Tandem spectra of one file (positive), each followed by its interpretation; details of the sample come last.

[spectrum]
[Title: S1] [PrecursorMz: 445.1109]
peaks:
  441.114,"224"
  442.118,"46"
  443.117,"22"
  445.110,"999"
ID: The ion is C17H26KO11+. Another ion of the same compound would help confirm this.

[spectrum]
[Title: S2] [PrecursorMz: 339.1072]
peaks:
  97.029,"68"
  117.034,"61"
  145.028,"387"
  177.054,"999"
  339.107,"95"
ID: Tentatively HY-N2723, COc1cc(C=CC(=O)OCC2OC(O)C(O)C(O)C2O)ccc1O or a related isomer (C16H20O9, [M+H-H2O]+).
Assigned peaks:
97.029 C5H5O2+
117.034 C8H5O+
145.028 C9H5O2+
177.054 C10H9O3+
339.107 precursor
Structure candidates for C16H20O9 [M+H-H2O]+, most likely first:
HY-N2723, COc1cc(C=CC(=O)OCC2OC(O)C(O)C(O)C2O)ccc1O, p=0.19
Feruloyl Hexoside, COc1cc(C=CC(=O)OC2OC(CO)C(O)C(O)C2O)ccc1O, p=0.14
not listed, p=0.67

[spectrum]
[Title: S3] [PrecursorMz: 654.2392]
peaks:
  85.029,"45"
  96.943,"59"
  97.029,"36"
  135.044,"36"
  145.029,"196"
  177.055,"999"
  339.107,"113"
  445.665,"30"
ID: Likely formula C30H36O15 ([M+NH4]+, ion C30H40NO15+).
Assigned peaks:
85.029 C4H5O2+
145.029 C9H5O2+
177.055 C10H9O3+
339.107 C16H19O8+

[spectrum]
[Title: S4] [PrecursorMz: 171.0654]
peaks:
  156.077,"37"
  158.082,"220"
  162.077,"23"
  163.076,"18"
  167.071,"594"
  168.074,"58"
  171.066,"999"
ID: The ion is C8H11O4+. A better scan would help confirm this.

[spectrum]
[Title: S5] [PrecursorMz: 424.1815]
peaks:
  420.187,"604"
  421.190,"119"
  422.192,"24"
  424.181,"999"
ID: The ion is C17H30NO11+. A better scan would help confirm this.

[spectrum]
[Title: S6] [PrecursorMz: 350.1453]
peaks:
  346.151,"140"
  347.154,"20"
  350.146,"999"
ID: The ion is C14H24NO9+. A better scan would help confirm this.

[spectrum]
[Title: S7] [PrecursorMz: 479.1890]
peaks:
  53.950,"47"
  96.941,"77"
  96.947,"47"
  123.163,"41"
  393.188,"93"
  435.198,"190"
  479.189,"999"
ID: Tentative composition C22H32NaO10+.

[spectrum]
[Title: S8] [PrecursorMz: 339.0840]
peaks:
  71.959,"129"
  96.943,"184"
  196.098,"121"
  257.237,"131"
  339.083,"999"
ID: The ion is C14H20KO7+. Another ion of the same compound would help confirm this.

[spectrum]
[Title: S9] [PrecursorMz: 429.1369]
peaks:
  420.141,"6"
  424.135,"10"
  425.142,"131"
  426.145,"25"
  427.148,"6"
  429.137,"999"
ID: The ion is C17H26NaO11+. A better scan would help confirm this.

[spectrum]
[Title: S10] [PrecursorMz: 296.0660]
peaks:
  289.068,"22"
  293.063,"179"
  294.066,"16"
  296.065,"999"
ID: Tentative composition C8H20KNO6P+. A better scan would help confirm this.

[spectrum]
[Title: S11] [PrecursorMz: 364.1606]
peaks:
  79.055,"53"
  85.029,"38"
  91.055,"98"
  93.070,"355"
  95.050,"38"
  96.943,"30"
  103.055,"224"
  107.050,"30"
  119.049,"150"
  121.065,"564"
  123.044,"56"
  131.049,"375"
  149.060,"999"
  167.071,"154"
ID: Likely aucubin, OCC1=CC(O)C2C=COC(OC3OC(CO)C(O)C(O)C3O)C12 or a close isomer (C15H22O9, [M+NH4]+).
Assigned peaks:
79.055 C6H7+
91.055 C7H7+
93.070 C7H9+
103.055 C8H7+
119.049 C8H7O+
121.065 C8H9O+
123.044 C7H7O2+
131.049 C9H7O+
149.060 C9H9O2+
167.071 C9H11O3+
Structure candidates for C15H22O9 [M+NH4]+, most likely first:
aucubin, OCC1=CC(O)C2C=COC(OC3OC(CO)C(O)C(O)C3O)C12, p=0.71
CC12OC1CC1(O)C=COC(OC3OC(CO)C(O)C(O)C3O)C12, p=0.04
OCC1=CC(O)C2C=COC(OC3C(O)OC(CO)C(O)C3O)C12, p=0.03
not listed, p=0.22

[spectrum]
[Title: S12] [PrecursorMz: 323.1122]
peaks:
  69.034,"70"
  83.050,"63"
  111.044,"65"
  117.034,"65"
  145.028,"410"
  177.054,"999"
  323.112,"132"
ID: Tentatively COc1cc(C=CC(=O)OC2C(C)OC(O)C(O)C2O)ccc1O or a related isomer (C16H20O8, [M+H-H2O]+).
Assigned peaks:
69.034 C4H5O+
83.050 C5H7O+
111.044 C6H7O2+
117.034 C8H5O+
145.028 C9H5O2+
177.054 C10H9O3+
323.112 precursor
Structure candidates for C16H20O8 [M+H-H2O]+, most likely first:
COc1cc(C=CC(=O)OC2C(C)OC(O)C(O)C2O)ccc1O, p=0.40
COc1cc(C=CC(=O)OC2C(O)C(C)OC(O)C2O)ccc1O, p=0.06
COc1cc(C=CC(=O)OC2C(O)OC(C)C(O)C2O)ccc1O, p=0.06
not listed, p=0.48

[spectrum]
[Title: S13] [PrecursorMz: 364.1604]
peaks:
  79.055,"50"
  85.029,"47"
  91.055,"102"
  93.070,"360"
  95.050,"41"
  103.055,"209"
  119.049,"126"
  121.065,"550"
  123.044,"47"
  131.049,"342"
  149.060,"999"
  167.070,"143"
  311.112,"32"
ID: Likely aucubin, OCC1=CC(O)C2C=COC(OC3OC(CO)C(O)C(O)C3O)C12 or a close isomer (C15H22O9, [M+NH4]+). Class: Prenol lipids.
Assigned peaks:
79.055 C6H7+
85.029 C4H5O2+
91.055 C7H7+
93.070 C7H9+
95.050 C6H7O+
103.055 C8H7+
119.049 C8H7O+
121.065 C8H9O+
123.044 C7H7O2+
131.049 C9H7O+
149.060 C9H9O2+
167.070 C9H11O3+
Structure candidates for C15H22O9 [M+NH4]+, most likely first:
aucubin, OCC1=CC(O)C2C=COC(OC3OC(CO)C(O)C(O)C3O)C12, p=0.70
CC12OC1CC1(O)C=COC(OC3OC(CO)C(O)C(O)C3O)C12, p=0.04
OCC1=CC(O)C2C=COC(OC3C(O)OC(CO)C(O)C3O)C12, p=0.03
not listed, p=0.23

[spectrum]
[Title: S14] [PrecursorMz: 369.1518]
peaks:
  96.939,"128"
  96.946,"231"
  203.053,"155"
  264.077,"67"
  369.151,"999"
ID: Tentative composition C16H26NaO8+.

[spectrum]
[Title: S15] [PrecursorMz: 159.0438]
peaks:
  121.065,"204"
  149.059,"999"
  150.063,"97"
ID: The ion is C10H7O2+. Another ion of the same compound would help confirm this. Much of the strong signal is not assigned to this ion.

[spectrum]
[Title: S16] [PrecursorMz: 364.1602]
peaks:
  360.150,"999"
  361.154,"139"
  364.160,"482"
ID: The ion is C15H26NO9+. A better scan would help confirm this. Much of the strong signal is not assigned to this ion.

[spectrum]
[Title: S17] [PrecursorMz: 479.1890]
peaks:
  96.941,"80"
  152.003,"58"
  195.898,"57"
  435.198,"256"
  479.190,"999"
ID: Tentative composition C22H32NaO10+.
Assigned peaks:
435.198 C21H32NaO8+
479.190 precursor

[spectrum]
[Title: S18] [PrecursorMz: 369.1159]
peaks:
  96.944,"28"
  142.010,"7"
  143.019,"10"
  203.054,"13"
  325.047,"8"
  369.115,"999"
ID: Tentative composition C15H22NaO9+.

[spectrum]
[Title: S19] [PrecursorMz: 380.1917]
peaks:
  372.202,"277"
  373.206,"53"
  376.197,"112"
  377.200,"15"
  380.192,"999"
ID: The ion is C16H30NO9+. A better scan would help confirm this.

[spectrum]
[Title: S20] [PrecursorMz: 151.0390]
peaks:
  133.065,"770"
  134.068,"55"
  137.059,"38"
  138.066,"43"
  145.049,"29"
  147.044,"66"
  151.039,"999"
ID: Tentative composition C8H7O3+.

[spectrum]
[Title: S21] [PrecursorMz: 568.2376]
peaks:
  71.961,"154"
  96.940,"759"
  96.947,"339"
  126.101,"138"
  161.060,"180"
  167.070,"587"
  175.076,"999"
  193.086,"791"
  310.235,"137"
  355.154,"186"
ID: Tentatively Isoeucommin A, COc1cc(C2OCC3C(c4cc(OC)c(O)c(OC)c4)OCC23)ccc1OC1OC(CO)C(O)C(O)C1O or a related isomer (C27H34O12, [M+NH4]+). A better scan would help confirm this.
Assigned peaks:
161.060 C10H9O2+
167.070 C9H11O3+
175.076 C11H11O2+
193.086 C11H13O3+
355.154 C21H23O5+
Structure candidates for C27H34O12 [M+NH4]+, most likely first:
Isoeucommin A, COc1cc(C2OCC3C(c4cc(OC)c(O)c(OC)c4)OCC23)ccc1OC1OC(CO)C(O)C(O)C1O, p=0.21
Eucommin A, COc1cc(C2OCC3C(c4cc(OC)c(OC5OC(CO)C(O)C(O)C5O)c(OC)c4)OCC23)ccc1O, p=0.09
not listed, p=0.70

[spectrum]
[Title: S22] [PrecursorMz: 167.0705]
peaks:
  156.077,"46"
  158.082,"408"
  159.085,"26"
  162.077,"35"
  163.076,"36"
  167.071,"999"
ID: The ion is C9H11O3+. A better scan would help confirm this.

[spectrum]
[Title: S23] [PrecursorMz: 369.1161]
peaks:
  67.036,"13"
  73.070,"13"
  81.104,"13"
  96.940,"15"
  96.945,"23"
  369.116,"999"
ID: The ion is C15H22NaO9+. Another ion of the same compound would help confirm this.

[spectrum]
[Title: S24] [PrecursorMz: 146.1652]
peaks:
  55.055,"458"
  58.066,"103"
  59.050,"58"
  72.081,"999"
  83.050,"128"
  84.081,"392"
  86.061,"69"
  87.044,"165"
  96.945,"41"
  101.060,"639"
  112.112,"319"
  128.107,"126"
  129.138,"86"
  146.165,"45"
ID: Tentatively spermidine, NCCCCNCCCN (C7H19N3, [M+H]+).

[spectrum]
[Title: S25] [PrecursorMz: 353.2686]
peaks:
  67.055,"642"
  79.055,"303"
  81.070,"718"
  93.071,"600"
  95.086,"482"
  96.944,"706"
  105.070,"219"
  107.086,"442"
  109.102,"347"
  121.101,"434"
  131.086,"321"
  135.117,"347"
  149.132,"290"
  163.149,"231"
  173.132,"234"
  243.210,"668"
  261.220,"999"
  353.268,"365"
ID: The ion is C21H37O4+.
Assigned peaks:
67.055 C5H7+
79.055 C6H7+
81.070 C6H9+
93.071 C7H9+
95.086 C7H11+
105.070 C8H9+
107.086 C8H11+
109.102 C8H13+
121.101 C9H13+
131.086 C10H11+
135.117 C10H15+
149.132 C11H17+
163.149 C12H19+
173.132 C13H17+
243.210 C18H27+
353.268 precursor
